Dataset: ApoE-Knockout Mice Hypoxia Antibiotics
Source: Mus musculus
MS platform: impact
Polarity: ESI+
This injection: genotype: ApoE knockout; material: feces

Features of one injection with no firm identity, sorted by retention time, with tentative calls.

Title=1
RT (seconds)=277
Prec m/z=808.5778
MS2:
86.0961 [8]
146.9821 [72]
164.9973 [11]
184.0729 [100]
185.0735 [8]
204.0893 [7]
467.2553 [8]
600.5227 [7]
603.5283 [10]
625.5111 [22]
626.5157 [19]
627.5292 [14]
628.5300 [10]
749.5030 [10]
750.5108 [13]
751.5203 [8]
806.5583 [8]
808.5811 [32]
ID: Tentative composition C46H81NO8P+. The selected precursor is its M+2 isotope peak. (p = 0.54)

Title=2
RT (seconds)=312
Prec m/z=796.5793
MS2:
86.0957 [9] = C5H12N+
104.1088 [10]
146.9818 [55]
162.9580 [11]
165.1302 [6]
177.1165 [7]
184.0731 [100] = C5H15NO4P+
244.0059 [7]
264.2680 [13] = C18H34N+
467.2500 [9]
612.5646 [8]
613.5164 [9] = C40H69O4+
614.5224 [8]
723.4980 [12] = C41H72O8P+ loss of C4H11N
737.5112 [8] = C42H74O8P+ loss of C3H9N
738.5217 [9]
739.4313 [7]
782.5739 [11]
ID: Tentative composition C45H83NO8P+.

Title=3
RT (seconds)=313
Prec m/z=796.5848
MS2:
109.1006 [10] = C8H13+
135.1131 [7]
146.9822 [57]
162.9567 [9]
164.9929 [9]
184.0728 [100] = C5H15NO4P+
185.0758 [14]
204.0891 [9]
478.2268 [7]
515.3392 [7]
591.5342 [10] = C38H71O4+
599.4928 [8]
604.5414 [7]
613.5170 [25] = C40H69O4+
614.5297 [11] = C43H68NO+
736.5561 [8]
737.5132 [10] = C42H74O8P+ loss of C3H9N
738.5189 [11] = C42H75O8P+•
ID: Ion C45H83NO8P+, likely [M+H]+ of C45H82NO8P; structure open. Class: Glycerophospholipids. (p = 0.95)

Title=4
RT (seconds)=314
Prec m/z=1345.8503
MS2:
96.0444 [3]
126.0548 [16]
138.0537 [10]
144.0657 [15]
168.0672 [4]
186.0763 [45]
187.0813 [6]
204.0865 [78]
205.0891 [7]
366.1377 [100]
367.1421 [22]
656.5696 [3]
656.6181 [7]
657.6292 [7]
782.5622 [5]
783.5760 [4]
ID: Fragments with one fitting formula: 144.0657 C6H10NO3+, 126.0548 C6H8NO2+. No formula scored well. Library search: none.

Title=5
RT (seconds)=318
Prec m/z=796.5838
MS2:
86.1106 [6]
146.9787 [16]
162.9557 [7]
184.0175 [6]
184.0732 [100] = C5H15NO4P+
185.0792 [10]
199.0315 [5]
282.2850 [7]
577.5191 [9] = C37H69O4+
591.5338 [6] = C38H71O4+
592.5490 [6]
599.4952 [14]
613.5138 [8]
618.6240 [6]
736.5432 [6]
737.5022 [6]
782.5630 [13]
796.5777 [9] = C45H83NO8P+ precursor
ID: Ion C45H83NO8P+, likely [M+H]+ of C45H82NO8P; structure open. Class: Glycerophospholipids. (p = 0.90)

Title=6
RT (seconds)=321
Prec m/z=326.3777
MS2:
95.0885 [3]
184.2034 [8]
185.2123 [1]
186.1793 [2]
186.2211 [39] = C12H28N+
187.2218 [6]
222.9046 [2]
286.2919 [2]
320.3962 [2]
326.3773 [100] = C22H48N+ precursor
ID: [M]+ of C22H48N; probably Didecyl-dimethylammonium, CCCCCCCCCC[N+](C)(C)CCCCCCCCCC or a near isomer. Class: Organonitrogen compounds. This scan alone may not settle the call. (p = 0.82).
Structure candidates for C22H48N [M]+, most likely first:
  Didecyl-dimethylammonium, CCCCCCCCCC[N+](C)(C)CCCCCCCCCC: 27%
  other: 73%

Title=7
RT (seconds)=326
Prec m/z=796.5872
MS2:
86.0972 [9] = C5H12N+
95.0867 [9]
97.0953 [5]
146.9813 [59]
162.9589 [7]
164.9929 [8]
184.0730 [100] = C5H15NO4P+
265.2582 [5]
591.5310 [10] = C38H71O4+
592.5307 [7] = C37H70NO4+
593.5483 [5] = C38H73O4+
613.5133 [18]
614.5189 [18]
625.5143 [7]
737.5095 [11] = C42H74O8P+ loss of C3H9N
738.5131 [15]
739.4683 [5]
782.5581 [9]
ID: Ion C45H83NO8P+, likely [M+H]+ of C45H82NO8P; structure open. Class: Glycerophospholipids. This scan alone may not settle the call. (p = 0.83)

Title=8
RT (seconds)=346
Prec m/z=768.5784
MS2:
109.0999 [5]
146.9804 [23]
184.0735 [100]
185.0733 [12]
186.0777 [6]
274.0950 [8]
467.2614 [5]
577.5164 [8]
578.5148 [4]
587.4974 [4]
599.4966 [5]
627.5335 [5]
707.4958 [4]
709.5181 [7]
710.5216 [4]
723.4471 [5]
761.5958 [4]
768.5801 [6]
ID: Tentative composition C44H81NO7P+. The selected precursor is its M+2 isotope peak. (p = 0.52)
